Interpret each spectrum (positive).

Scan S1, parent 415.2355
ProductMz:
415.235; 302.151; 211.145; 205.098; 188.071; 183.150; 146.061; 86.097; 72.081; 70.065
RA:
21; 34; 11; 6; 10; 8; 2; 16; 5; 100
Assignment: [M+H]+ of C22H30N4O4; a weak lead is CCC(C)C(N)C(=O)N1CCCC1C(=O)NC(Cc1c[nH]c2ccccc12)C(=O)O or something close to it. Likely class: Carboxylic acids and derivatives. Eluted at 4.4 min.
Annotated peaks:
  415.235 precursor
  302.151 C16H20N3O3+
  211.145 C11H19N2O2+
  205.098 C11H13N2O2+
  188.071 C11H10NO2+
  183.150 C10H19N2O+
  86.097 C5H12N+
  72.081 C4H10N+
  70.065 C4H8N+
Chance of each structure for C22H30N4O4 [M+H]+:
  CC(C)CC(N)C(=O)N1CCCC1C(=O)NC(Cc1c[nH]c2ccccc12)C(=O)O: 17%
  CCC(C)C(N)C(=O)N1CCCC1C(=O)NC(Cc1c[nH]c2ccccc12)C(=O)O: 6%
  something else: 77%

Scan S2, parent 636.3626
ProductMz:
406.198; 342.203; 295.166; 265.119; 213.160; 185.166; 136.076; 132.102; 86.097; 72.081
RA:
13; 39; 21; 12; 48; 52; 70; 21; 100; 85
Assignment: Likely formula C31H49N5O9 ([M+H]+, ion C31H50N5O9+). Eluted at 4.4 min.
Annotated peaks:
  406.198 C20H28N3O6+
  342.203 C16H28N3O5+
  295.166 C15H23N2O4+
  265.119 C13H17N2O4+
  213.160 C11H21N2O2+
  185.166 C10H21N2O+
  136.076 C8H10NO+
  132.102 C6H14NO2+
  86.097 C5H12N+
  72.081 C4H10N+

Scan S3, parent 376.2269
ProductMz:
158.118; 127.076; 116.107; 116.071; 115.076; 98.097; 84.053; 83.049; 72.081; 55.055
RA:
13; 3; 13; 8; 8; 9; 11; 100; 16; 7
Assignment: Ranked ion formulas (unconfirmed): C18H35NO5P+ (score 0.41, explains 88%); C25H30NO2+ (score 0.16, explains 88%). Small ions: 158.118 C8H16NO2+, 116.107 C6H14NO+, 116.071 C5H10NO2+, 115.076 C6H11O2+, 98.097 C6H12N+, 83.049 C5H7O+, 72.081 C4H10N+, 55.055 C4H7+. Eluted at 4.4 min.

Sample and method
Source: Homo sapiens
Mass spectrometer: Q Exactive
Sample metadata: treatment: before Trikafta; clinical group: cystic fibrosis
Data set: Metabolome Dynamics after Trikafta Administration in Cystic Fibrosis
